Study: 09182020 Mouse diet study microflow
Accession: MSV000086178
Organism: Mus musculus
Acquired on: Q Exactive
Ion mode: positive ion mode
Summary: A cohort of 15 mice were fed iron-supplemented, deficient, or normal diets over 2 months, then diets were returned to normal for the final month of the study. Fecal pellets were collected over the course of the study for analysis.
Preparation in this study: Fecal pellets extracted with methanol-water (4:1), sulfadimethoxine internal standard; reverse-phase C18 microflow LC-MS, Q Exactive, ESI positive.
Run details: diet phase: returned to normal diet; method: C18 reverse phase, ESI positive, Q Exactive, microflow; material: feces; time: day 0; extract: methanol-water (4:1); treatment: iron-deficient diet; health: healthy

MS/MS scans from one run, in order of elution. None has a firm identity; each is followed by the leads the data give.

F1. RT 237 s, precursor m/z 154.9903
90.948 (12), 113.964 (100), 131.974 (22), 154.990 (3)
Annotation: Reads as inorganic or metal-containing ion.

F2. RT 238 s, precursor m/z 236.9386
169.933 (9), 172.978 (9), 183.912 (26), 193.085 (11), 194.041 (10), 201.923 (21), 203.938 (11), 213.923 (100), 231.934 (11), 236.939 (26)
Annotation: Reads as inorganic or metal-containing ion.

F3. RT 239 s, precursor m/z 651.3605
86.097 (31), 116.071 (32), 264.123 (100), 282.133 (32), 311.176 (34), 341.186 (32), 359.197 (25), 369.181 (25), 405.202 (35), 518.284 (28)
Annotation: Likely formula C32H50N4O10 ([M+H]+, ion C32H51N4O10+). Likely class: Carboxylic acids and derivatives.
Peaks:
- 86.097 C5H12N+
- 116.071 C5H10NO2+
- 264.123 C14H18NO4+
- 282.133 C12H18N4O4+•
- 311.176 C19H23N2O2+
- 341.186 C20H25N2O3+
- 359.197 C20H27N2O4+
- 369.181 C21H25N2O4+
- 405.202 C21H29N2O6+
- 518.284 C24H42N2O10+•

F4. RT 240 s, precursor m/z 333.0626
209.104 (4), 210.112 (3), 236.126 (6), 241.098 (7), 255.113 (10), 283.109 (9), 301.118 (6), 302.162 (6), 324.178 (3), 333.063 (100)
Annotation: Ion formula C12H14N4NaO4S+; adduct and structure open. This ion alone may not settle the call.

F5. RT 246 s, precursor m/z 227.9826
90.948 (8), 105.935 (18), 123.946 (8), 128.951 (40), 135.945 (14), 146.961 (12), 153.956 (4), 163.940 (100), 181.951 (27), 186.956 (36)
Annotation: Reads as inorganic or metal-containing ion.

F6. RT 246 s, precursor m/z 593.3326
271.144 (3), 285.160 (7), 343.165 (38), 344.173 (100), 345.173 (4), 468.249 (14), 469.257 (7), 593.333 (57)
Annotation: Likely formula C33H44N4O6 ([M+H]+, ion C33H45N4O6+).
Peaks:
- 285.160 C17H21N2O2+
- 343.165 C19H23N2O4+
- 344.173 C19H24N2O4+•
- 468.249 C26H34N3O5+ (loss of C7H11NO)
- 593.333 C33H45N4O6+ precursor
Chance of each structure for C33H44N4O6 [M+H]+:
- CCC1=C(C)C(Cc2[nH]c(C=C3N=C(CC4NC(=O)C(C)C4CC)C(C)=C3CCC(=O)O)c(CCC(=O)O)c2C)NC1=O (in silico), p=16%
- not listed, p=84%

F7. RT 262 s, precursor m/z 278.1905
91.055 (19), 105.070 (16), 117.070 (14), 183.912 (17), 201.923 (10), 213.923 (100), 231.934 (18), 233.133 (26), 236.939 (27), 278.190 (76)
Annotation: Ion formula C20H24N+; adduct and structure open. Much of the strong signal is not assigned to this ion.

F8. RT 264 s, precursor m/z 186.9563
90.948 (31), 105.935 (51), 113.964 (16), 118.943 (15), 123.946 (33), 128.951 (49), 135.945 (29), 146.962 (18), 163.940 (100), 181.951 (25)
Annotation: Reads as inorganic or metal-containing ion.
